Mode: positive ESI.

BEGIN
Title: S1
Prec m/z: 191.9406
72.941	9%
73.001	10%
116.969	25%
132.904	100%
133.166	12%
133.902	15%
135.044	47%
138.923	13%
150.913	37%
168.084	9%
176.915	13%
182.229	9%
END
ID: Likely inorganic or metal-containing ion. A better scan would help confirm this. Estimated probability 0.78. Eluted at 1.2 min. Energy setting: 15.

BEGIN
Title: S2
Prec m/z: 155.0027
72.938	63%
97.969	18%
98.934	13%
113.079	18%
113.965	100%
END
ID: Likely inorganic or metal-containing ion. A better scan would help confirm this. Estimated probability 0.73. Eluted at 1.3 min. Energy setting: 15.

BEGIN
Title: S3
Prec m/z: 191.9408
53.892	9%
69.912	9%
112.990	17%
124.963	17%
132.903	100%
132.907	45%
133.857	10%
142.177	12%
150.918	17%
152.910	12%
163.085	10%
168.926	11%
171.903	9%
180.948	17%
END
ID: Likely inorganic or metal-containing ion. A better scan would help confirm this. Estimated probability 0.78. Eluted at 1.3 min. Energy setting: 15.

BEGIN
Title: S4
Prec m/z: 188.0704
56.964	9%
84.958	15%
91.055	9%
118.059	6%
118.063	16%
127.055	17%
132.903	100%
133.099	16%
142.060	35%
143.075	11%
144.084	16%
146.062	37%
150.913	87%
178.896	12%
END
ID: The ion is C11H10NO2+. A better scan would help confirm this. Much of the strong signal is not assigned to this ion. Eluted at 1.4 min. Energy setting: 15.

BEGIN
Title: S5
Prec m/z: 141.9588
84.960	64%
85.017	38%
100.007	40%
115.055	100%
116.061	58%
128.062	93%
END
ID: Likely inorganic or metal-containing ion. A better scan would help confirm this. Estimated probability 0.78. Eluted at 1.4 min. Energy setting: 15.

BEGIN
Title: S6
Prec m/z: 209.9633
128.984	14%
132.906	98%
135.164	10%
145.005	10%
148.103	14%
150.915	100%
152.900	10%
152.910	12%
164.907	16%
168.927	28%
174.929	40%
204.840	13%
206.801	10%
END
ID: Likely inorganic or metal-containing ion. A better scan would help confirm this. Estimated probability 0.77. Eluted at 1.4 min. Energy setting: 15.

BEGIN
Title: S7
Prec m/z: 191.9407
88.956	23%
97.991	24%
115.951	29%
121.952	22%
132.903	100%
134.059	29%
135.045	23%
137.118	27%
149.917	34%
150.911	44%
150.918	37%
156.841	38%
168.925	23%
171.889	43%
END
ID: Likely inorganic or metal-containing ion. A better scan would help confirm this. Estimated probability 0.78. Eluted at 1.5 min. Energy setting: 15.

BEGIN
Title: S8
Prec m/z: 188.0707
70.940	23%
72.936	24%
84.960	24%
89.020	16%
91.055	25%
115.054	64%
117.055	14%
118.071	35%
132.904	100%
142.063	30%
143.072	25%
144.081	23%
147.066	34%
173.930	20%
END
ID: Mass differences fit CO2 to 144.081. The ion is C11H10NO2+. A better scan would help confirm this. Much of the strong signal is not assigned to this ion. Eluted at 1.5 min. Energy setting: 15.

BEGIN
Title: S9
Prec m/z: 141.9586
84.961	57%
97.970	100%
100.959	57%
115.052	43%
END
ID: Likely inorganic or metal-containing ion. Estimated probability 0.80. Eluted at 1.5 min. Energy setting: 15.

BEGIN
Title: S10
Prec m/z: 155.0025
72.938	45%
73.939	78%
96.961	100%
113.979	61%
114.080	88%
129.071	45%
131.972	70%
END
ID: Likely inorganic or metal-containing ion. A better scan would help confirm this. Estimated probability 0.68. Eluted at 1.5 min. Energy setting: 15.

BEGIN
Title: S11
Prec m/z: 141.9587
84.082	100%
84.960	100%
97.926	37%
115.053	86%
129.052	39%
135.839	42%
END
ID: Likely inorganic or metal-containing ion. A better scan would help confirm this. Estimated probability 0.77. Eluted at 1.7 min. Energy setting: 15.

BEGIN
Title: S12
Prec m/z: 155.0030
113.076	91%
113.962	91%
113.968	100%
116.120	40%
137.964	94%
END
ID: Likely inorganic or metal-containing ion. A better scan would help confirm this. Estimated probability 0.78. Eluted at 1.7 min. Energy setting: 15.

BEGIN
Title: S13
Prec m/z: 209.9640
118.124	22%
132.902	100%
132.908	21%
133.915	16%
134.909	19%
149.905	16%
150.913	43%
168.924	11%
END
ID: Likely inorganic or metal-containing ion. Estimated probability 0.80. Eluted at 1.7 min. Energy setting: 15.

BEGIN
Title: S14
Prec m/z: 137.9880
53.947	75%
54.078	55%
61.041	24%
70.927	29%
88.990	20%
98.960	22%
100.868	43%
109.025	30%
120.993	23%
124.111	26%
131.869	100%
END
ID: Likely inorganic or metal-containing ion. A better scan would help confirm this. Estimated probability 0.77. Eluted at 1.7 min. Energy setting: 15.

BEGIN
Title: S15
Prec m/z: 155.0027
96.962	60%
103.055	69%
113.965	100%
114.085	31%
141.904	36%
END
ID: Likely inorganic or metal-containing ion. A better scan would help confirm this. Estimated probability 0.78. Eluted at 1.8 min. Energy setting: 15.

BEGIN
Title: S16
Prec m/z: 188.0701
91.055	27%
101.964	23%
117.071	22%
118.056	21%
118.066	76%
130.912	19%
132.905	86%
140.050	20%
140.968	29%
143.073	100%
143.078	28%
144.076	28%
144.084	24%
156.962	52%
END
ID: Ion formula probably C11H10NO2+. Much of the strong signal is not assigned to this ion. Eluted at 1.9 min. Energy setting: 15.

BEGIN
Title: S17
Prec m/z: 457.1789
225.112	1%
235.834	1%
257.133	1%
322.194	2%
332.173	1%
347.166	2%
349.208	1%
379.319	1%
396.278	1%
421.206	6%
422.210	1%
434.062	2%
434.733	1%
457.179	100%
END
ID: Mass differences fit HCl to 421.206. Eluted at 2.2 min. Energy setting: 15.

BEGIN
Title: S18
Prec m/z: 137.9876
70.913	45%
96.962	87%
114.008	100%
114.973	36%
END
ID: Likely inorganic or metal-containing ion. A better scan would help confirm this. Estimated probability 0.76. Eluted at 2.4 min. Energy setting: 15.

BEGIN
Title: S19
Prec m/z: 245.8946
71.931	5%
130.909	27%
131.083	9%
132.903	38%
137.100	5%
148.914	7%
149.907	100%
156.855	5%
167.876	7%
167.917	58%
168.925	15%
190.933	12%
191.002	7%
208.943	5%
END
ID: Likely inorganic or metal-containing ion. Estimated probability 0.80. Eluted at 2.6 min. Energy setting: 15.

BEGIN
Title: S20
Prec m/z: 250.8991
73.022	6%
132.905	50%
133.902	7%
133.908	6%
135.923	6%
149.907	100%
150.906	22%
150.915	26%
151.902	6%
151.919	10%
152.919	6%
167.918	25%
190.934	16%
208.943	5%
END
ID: Likely inorganic or metal-containing ion. Estimated probability 0.80. The spectrum may be mixed. Eluted at 2.6 min. Energy setting: 15.

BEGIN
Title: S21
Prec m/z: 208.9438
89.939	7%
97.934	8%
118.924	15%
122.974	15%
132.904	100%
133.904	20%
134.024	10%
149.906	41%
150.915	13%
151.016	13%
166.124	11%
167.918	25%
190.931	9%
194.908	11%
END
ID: Likely inorganic or metal-containing ion. A better scan would help confirm this. Estimated probability 0.78. Eluted at 2.7 min. Energy setting: 15.

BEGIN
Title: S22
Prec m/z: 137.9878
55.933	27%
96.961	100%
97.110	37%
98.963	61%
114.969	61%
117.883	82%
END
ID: Likely inorganic or metal-containing ion. A better scan would help confirm this. Estimated probability 0.78. Eluted at 2.8 min. Energy setting: 15.

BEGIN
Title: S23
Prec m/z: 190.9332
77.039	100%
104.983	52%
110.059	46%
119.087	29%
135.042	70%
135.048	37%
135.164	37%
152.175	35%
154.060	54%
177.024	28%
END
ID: Likely inorganic or metal-containing ion. A better scan would help confirm this. Estimated probability 0.78. Eluted at 2.8 min. Energy setting: 15.

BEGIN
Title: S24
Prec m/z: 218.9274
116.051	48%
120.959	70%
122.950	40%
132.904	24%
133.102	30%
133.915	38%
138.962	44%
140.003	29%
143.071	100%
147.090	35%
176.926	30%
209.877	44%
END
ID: Mass differences fit HPO3 to 138.962. Eluted at 2.8 min. Energy setting: 15.

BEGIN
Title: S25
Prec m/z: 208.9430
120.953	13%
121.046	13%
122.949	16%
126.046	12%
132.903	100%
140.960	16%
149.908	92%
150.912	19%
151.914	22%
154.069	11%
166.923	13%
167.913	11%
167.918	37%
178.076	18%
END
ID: Likely inorganic or metal-containing ion. A better scan would help confirm this. Estimated probability 0.78. Eluted at 2.9 min. Energy setting: 15.

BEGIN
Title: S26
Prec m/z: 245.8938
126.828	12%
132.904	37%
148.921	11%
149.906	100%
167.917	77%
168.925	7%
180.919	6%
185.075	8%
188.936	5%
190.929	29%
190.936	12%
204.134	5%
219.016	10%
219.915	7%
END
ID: Likely inorganic or metal-containing ion. Estimated probability 0.80. Eluted at 2.9 min. Energy setting: 15.

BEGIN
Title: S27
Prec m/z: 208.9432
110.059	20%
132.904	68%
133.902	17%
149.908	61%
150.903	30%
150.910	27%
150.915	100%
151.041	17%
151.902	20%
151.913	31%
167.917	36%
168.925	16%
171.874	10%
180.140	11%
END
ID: Likely inorganic or metal-containing ion. Estimated probability 0.80. Eluted at 3.0 min. Energy setting: 15.

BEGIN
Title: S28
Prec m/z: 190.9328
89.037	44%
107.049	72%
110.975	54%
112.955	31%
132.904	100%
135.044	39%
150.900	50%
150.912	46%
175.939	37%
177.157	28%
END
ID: Likely inorganic or metal-containing ion. A better scan would help confirm this. Estimated probability 0.77. Eluted at 3.1 min. Energy setting: 15.

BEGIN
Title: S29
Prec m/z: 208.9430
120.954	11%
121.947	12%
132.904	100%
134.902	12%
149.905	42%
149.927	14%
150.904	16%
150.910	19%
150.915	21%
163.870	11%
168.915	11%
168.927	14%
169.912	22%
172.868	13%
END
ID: Likely inorganic or metal-containing ion. A better scan would help confirm this. Estimated probability 0.78. Eluted at 3.3 min. Energy setting: 15.

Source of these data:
Mass spectrometer: Waters SYNAPT G2-S
